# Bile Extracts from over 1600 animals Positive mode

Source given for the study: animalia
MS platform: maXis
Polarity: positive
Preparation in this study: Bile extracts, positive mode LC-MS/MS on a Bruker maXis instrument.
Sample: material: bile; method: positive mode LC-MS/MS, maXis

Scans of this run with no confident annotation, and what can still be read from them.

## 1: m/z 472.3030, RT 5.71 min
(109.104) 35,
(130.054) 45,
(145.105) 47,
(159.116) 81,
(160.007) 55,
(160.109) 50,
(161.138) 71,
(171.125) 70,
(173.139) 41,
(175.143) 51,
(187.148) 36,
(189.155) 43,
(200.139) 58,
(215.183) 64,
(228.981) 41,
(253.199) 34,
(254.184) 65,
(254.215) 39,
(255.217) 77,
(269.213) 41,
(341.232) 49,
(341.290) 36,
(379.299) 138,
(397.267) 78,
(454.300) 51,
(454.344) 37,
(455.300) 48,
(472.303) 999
The ion is C26H43NNaO5+. This ion alone may not settle the call.

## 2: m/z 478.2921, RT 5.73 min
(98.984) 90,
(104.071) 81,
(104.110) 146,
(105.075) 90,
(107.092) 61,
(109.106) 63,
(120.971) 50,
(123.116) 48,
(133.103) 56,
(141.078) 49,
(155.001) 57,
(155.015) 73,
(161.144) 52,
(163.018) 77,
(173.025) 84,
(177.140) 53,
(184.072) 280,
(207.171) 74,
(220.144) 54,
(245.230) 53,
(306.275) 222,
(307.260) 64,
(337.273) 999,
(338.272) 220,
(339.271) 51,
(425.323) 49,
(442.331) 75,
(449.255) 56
Fragments: 338.272 C20H36NO3+, 133.103 C10H13+, 104.071 C4H10NO2+, 98.984 H4O4P+. The ion is C23H45NO7P+.

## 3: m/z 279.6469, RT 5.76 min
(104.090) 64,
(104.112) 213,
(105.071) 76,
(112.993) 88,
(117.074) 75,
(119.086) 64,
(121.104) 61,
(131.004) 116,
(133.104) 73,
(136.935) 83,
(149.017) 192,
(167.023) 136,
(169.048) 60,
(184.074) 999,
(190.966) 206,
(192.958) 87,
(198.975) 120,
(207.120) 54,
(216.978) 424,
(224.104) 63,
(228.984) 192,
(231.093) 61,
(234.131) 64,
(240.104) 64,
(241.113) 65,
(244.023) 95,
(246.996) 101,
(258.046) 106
Unassigned.

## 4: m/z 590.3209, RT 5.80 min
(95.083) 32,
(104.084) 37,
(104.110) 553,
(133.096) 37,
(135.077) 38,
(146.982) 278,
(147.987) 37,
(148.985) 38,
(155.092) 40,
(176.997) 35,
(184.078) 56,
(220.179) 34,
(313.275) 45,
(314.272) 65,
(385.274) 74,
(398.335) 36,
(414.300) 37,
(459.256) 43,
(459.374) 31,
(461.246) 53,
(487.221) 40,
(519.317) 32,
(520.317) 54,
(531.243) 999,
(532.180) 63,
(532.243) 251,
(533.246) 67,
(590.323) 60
Tentative composition C30H50NNaO7P+.

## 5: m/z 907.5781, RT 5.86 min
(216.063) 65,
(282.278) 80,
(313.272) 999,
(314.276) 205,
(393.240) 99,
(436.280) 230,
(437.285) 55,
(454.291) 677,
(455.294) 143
The ion is C42H89N2O14P2+.

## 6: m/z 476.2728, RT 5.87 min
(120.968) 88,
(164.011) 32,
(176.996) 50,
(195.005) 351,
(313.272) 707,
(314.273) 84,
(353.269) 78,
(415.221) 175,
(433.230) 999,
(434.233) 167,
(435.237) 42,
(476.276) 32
Tentatively the lipid LPE 16:0 (C21H44NO7P, [M+Na]+).

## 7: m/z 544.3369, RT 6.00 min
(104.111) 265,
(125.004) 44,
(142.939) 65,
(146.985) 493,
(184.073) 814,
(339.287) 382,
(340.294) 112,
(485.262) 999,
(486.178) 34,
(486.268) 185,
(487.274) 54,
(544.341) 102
Tentative composition C26H52NNaO7P+. A better scan would help confirm this. Confidence 0.81.

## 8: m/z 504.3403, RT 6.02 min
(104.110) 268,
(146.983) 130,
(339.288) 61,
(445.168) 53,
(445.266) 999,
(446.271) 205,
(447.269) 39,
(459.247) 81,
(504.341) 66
Tentative composition C24H52NNaO6P+. A better scan would help confirm this.
